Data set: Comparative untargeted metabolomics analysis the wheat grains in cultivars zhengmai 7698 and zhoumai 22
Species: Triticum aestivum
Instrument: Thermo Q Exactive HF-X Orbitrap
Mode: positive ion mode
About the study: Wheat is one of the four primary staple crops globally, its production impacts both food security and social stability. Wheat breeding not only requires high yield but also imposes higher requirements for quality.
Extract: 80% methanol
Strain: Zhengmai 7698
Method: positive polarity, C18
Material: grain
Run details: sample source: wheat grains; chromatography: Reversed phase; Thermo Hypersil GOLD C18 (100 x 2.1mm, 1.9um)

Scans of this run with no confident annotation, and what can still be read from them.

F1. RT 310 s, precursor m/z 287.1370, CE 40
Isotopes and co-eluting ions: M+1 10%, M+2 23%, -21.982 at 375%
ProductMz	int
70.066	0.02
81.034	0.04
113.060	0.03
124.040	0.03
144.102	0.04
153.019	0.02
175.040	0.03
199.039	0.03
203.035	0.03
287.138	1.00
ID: Likely Feruloylputrescine, COc1cc(C=CC(=O)NCCCCN)ccc1O (C14H20N2O3, [M+Na]+). Likely class: Cinnamic acids and derivatives. This ion alone may not settle the call. (p = 0.80).
Peaks:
287.138 C14H20N2NaO3+ precursor
175.040 C10H7O3+
144.102 C7H14NO2+
124.040 C6H6NO2+
113.060 C6H9O2+
81.034 C5H5O+
70.066 C4H8N+

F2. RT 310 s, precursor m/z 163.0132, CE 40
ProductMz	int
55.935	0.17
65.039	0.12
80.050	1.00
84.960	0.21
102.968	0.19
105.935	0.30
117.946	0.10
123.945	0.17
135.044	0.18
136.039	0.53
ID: Formula: undetermined. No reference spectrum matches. The spectrum may be mixed.

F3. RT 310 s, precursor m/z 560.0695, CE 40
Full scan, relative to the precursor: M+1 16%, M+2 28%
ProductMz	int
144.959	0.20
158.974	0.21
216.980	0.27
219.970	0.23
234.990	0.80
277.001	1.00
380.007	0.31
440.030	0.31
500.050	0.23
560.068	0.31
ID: Mass differences fit C2H4O2 to 500.050, C6H12O6 to 380.007. Formula: undetermined. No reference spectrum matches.
